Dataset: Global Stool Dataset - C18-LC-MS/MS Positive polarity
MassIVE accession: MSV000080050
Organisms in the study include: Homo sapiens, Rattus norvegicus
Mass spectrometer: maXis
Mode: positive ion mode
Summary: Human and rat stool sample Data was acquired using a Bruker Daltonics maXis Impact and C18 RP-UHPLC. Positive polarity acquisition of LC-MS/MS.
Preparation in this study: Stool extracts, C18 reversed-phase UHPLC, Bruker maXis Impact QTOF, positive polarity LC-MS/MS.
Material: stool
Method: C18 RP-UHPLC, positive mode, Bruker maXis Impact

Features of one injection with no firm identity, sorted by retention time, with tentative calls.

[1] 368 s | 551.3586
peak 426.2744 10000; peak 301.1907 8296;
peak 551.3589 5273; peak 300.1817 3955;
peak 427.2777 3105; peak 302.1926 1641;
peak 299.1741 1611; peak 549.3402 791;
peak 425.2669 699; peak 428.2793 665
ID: Fragment formulas: 425.2669 C27H37O4+, 299.1741 C18H23N2O2+. Tentative composition C32H47N4O4+. Confidence 0.50.

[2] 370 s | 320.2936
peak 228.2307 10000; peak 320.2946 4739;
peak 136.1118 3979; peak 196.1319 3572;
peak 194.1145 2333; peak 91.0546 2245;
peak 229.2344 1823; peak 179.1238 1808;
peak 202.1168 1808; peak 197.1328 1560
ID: Fragment formulas: 228.2307 C14H30NO+, 136.1118 C9H14N+. Likely formula C21H38NO ([M]+, ion C21H38NO+). Some main peaks are unassigned, so the spectrum may be mixed.

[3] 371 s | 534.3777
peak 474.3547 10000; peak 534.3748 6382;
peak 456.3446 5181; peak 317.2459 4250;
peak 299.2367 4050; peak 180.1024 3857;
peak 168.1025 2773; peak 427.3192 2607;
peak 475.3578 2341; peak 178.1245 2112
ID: Losses from the precursor: C2H4O2 to 474.3547. Fragments: 474.3547 C29H48NO4+, 456.3446 C29H46NO3+, 427.3192 C28H43O3+, 317.2459 C21H33O2+, 299.2367 C21H31O+, 168.1025 C9H14NO2+. Tentative composition C31H52NO6+. Confidence 0.63.

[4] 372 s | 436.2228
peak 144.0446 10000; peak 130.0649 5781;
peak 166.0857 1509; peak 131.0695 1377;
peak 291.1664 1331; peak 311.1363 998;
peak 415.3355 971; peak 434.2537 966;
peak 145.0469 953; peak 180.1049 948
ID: Likely formula C25H29N3O4 ([M+H]+, ion C25H30N3O4+). A better scan would help confirm this. Confidence 0.82.

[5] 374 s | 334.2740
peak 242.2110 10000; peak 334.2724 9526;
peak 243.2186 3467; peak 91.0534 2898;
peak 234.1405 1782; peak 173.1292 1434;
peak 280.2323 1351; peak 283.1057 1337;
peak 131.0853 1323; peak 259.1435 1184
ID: Fragment formulas: 242.2110 C14H28NO2+, 131.0853 C10H11+, 91.0534 C7H7+. Tentative composition C21H36NO2+. Confidence 0.80.

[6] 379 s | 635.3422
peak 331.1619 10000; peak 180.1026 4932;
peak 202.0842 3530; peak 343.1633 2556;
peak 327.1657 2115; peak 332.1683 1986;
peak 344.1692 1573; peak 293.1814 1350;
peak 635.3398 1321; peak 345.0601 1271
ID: Tentative composition C33H48N4NaO7+. A better scan would help confirm this. Confidence 0.70.

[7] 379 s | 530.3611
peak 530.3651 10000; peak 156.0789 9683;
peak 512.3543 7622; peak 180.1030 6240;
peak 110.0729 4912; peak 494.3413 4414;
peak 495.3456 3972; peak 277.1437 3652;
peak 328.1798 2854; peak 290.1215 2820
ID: Losses from the precursor: 2 H2O to 494.3413. Tentative formulas, best first: C35H48NO3+ (83% of fragment height). Assuming C35H48NO3+: assigned ions: 512.3543 C35H46NO2+, 494.3413 C35H44NO+, 156.0789 C11H10N+. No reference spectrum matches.

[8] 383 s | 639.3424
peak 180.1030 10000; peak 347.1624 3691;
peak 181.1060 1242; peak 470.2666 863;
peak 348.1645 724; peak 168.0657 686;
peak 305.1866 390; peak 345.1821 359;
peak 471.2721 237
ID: Likely formula C34H46N4O8 ([M+H]+, ion C34H47N4O8+). A better scan would help confirm this. Confidence 0.70.

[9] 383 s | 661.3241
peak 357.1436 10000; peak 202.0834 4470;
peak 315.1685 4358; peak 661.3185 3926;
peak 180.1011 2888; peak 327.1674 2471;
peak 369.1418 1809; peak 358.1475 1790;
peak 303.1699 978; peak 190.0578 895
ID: Likely formula C34H46N4O8 ([M+Na]+, ion C34H46N4NaO8+). Class: Tetrapyrroles and derivatives. A better scan would help confirm this. Confidence 0.73.

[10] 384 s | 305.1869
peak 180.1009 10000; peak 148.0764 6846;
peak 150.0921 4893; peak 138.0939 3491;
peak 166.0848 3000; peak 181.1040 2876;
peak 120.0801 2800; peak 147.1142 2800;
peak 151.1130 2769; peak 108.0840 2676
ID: Likely formula C17H24N2O3 ([M+H]+, ion C17H25N2O3+). A better scan would help confirm this. Confidence 0.87.

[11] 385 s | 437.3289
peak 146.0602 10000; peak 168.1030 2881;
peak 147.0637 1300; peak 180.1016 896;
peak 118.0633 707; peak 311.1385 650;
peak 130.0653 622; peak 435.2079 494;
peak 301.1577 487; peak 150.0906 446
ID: Tentative composition C26H45O5+. A better scan would help confirm this. Some main peaks are unassigned, so the spectrum may be mixed.

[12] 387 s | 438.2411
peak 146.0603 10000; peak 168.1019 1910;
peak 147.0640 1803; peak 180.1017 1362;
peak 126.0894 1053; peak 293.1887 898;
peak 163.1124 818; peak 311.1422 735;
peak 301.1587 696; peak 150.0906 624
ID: Tentative formulas, best first: C22H36N3O4S+ (89% of fragment height). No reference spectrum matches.

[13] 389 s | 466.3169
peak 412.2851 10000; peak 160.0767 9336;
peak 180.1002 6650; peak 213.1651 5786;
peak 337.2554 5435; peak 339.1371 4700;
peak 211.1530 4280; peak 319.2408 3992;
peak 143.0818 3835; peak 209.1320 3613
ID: Losses from the precursor: 3 H2O to 412.2851. Fragments: 412.2851 C26H38NO3+, 337.2554 C17H37O6+, 319.2408 C24H31+, 213.1651 C16H21+, 209.1320 C16H17+, 160.0767 C10H10NO+. Tentative composition C26H44NO6+. Class: Steroids and steroid derivatives. Confidence 0.85.

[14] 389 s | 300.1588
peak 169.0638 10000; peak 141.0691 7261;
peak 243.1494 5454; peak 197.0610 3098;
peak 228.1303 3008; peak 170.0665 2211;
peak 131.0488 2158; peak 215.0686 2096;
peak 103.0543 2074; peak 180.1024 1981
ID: Likely formula C18H21NO3 ([M+H]+, ion C18H22NO3+). A better scan would help confirm this. Confidence 0.70.

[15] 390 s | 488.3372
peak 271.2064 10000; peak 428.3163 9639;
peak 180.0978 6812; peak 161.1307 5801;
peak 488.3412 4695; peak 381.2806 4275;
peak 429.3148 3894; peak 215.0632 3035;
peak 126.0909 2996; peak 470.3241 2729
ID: Losses from the precursor: H2O to 470.3241, C2H4O2 to 428.3163. Assigned ions: 428.3163 C27H42NO3+, 271.2064 C19H27O+. Tentative composition C29H46NO5+. Confidence 0.55.

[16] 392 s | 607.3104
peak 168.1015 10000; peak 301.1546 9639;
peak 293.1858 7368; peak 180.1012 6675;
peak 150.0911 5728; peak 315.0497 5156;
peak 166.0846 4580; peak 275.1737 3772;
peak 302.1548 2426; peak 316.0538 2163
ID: Peaks explained: 168.1015 C9H14NO2+, 150.0911 C9H12NO+. Tentative composition C33H43N4O7+. Confidence 0.74.

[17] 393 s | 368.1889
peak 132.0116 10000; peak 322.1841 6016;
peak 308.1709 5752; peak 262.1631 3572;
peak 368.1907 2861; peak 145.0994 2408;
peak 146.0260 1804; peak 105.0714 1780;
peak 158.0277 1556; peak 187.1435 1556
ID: Losses from the precursor: CH2O2 to 322.1841. Peaks explained: 322.1841 C18H28NO2S+, 262.1631 C16H24NS+, 146.0260 C5H8NO2S+, 145.0994 C11H13+, 132.0116 C4H6NO2S+, 105.0714 C5H13S+. Likely formula C19H29NO4S ([M+H]+, ion C19H30NO4S+). Confidence 0.88.

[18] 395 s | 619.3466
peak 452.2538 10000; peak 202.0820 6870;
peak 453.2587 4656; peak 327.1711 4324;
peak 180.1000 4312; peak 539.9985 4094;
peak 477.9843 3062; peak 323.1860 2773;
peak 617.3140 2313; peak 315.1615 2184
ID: Tentatively Stercobilinogen, CCC1C(=O)NC(Cc2[nH]c(Cc3[nH]c(CC4NC(=O)C(C)C4CC)c(C)c3CCC(=O)O)c(CCC(=O)O)c2C)C1C (C33H48N4O6, [M+Na]+). Class: Tetrapyrroles and derivatives. This ion alone may not settle the call. Confidence 0.51.

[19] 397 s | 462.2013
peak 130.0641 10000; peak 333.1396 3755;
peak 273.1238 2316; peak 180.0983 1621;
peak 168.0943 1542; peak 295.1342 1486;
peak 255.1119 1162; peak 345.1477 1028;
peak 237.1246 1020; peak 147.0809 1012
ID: Ion formula C26H28N3O5+; adduct and structure open. A better scan would help confirm this. Confidence 0.93.

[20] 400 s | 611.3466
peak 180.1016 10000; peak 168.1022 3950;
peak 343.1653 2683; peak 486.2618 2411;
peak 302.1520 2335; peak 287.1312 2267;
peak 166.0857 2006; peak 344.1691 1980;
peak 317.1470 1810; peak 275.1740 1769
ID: Tentative formulas, best first: C38H47N2O5+ (96% of fragment height). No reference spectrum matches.

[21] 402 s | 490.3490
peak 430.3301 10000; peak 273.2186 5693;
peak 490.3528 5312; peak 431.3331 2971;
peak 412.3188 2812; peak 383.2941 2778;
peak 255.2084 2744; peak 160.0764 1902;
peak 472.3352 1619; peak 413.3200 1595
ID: Losses from the precursor: H2O to 472.3352, C2H4O2 to 430.3301. Ion formula C29H48NO5+; adduct and structure open. A better scan would help confirm this. Confidence 0.91.
Chance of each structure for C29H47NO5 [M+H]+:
CC(=O)OC1CC2C3CCC4C(=O)C(O)CCC4(C)C3CCC2(C)C1C(C)C1NCC(C)CC1O (9%)
CC(=O)OC1CC(CO)CNC12OC1CC3C4CCC5CC(O)CCC5(C)C4CCC3(C)C1C2C (in silico) (4%)
something else (87%)

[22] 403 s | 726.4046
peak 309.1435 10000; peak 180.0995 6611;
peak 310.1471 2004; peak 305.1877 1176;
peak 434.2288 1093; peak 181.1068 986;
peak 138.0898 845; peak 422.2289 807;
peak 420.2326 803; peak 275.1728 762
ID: Tentative formulas, best first: C37H60NO13+ (97% of fragment height). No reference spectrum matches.

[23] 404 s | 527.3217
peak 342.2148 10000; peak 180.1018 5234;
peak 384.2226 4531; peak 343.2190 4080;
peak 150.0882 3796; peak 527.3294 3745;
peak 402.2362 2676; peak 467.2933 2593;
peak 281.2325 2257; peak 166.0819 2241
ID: Tentative composition C29H43N4O5+. A better scan would help confirm this. Confidence 0.71.

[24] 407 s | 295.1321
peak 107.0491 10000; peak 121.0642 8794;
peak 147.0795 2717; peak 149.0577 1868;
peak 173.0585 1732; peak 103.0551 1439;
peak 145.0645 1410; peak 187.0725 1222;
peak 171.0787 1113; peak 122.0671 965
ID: Assigned ions: 173.0585 C11H9O2+, 149.0577 C9H9O2+, 147.0795 C10H11O+, 121.0642 C8H9O+, 107.0491 C7H7O+, 103.0551 C8H7+. Likely formula C19H18O3 ([M+H]+, ion C19H19O3+). Confidence 0.73.

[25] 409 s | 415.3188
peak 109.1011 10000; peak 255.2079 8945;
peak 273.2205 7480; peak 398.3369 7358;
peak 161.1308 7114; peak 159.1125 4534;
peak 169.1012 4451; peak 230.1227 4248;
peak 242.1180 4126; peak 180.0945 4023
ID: Fragment formulas: 255.2079 C19H27+, 109.1011 C8H13+. Tentative composition C27H43O3+. Confidence 0.89.
Chance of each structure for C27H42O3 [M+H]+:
16-Dehydroepicalcitriol, C=C1C(=CC=C2CCCC3(C)C(C(C)CCCC(C)(C)O)=CCC23)CC(O)CC1O (14%)
CC1=COC2(CC1)OC1CC3C4CCC5CC(O)CCC5(C)C4CCC3(C)C1C2C (5%)
CC1COC2(CC1=O)OC1CC3C4CCC5CCCCC5(C)C4CCC3(C)C1C2C (4%)
something else (77%)

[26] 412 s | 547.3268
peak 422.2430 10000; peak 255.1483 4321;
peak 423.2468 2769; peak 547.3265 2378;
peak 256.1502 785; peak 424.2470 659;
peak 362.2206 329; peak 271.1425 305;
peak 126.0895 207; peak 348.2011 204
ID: Likely formula C32H42N4O4 ([M+H]+, ion C32H43N4O4+). Class: Tetrapyrroles and derivatives. Confidence 0.80.

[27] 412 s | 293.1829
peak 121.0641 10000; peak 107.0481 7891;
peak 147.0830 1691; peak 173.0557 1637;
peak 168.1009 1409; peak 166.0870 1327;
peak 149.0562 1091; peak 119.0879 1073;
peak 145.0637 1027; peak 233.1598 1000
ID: Fragment formulas: 168.1009 C9H14NO2+, 166.0870 C9H12NO2+, 145.0637 C10H9O+, 121.0641 C8H9O+, 107.0481 C7H7O+. Tentative composition C16H25N2O3+. Confidence 0.53.

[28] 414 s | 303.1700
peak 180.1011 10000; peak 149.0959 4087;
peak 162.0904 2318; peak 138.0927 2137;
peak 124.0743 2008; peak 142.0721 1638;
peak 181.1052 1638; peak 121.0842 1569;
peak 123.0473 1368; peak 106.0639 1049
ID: Likely formula C17H22N2O3 ([M+H]+, ion C17H23N2O3+). A better scan would help confirm this. Confidence 0.87.
Chance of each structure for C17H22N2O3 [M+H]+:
CCC1=C(C)C(=O)NC1=Cc1[nH]c(C)c(CCC(=O)O)c1C (16%)
CCC1=C(CC)C(=Cc2[nH]cc(CCC(=O)O)c2C)NC1=O (3%)
CCC1=C(C)C(=O)NC1=Cc1cc(C)c(CCCC(=O)O)[nH]1 (3%)
something else (78%)

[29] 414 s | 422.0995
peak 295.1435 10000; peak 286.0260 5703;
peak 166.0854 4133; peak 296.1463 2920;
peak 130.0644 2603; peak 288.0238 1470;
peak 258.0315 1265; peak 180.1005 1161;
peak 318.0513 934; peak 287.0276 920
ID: Tentative composition C20H21ClNO7+. Class: Benzene and substituted derivatives. Confidence 0.89.

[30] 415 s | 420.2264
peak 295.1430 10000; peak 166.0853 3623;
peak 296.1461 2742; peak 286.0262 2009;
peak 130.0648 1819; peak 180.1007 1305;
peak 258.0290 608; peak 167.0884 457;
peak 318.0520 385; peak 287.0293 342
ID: Main product ions: 295.1430 C18H19N2O2+, 166.0853 C9H12NO2+. Tentative composition C25H30N3O3+. Confidence 0.61.
